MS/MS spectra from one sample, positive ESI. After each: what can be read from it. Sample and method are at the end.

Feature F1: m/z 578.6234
over 20%	267.268,295.299,578.623 [C39H80NO+ precursor]
5 to 20%	57.071 [C4H9+],67.055 [C5H7+],69.071 [C5H9+],71.050 [C4H7O+],71.086 [C5H11+],81.070 [C6H9+],83.086 [C6H11+],95.086 [C7H11+],109.101 [C8H13+],239.236,323.331
What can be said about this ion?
Ion formula probably C39H80NO+. This spectrum alone may not be enough to confirm it. Estimated probability 0.60. Retention 15.4 min.

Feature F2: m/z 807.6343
over 20%	86.097 [C5H12N+],146.982 [C2H5NaO4P+],624.568,748.561,807.634 [C45H89N2NaO6P+ precursor]
5 to 20%	71.074,184.073,584.574,625.572,749.564
up to 5%	81.070 [C6H9+],92.023,95.086 [C7H11+],364.356 [C22H47NNaO+]
Identity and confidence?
The ion is C45H89N2NaO6P+. Likely class: Sphingolipids. Estimated probability 0.99. Retention 15.5 min.

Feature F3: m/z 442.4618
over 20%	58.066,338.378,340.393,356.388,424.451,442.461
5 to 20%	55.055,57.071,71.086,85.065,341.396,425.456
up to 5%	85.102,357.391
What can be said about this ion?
The ion is C28H60NO2+. Retention 15.5 min.

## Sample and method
Source: Homo sapiens
Acquired on: Q-Exactive MS
Study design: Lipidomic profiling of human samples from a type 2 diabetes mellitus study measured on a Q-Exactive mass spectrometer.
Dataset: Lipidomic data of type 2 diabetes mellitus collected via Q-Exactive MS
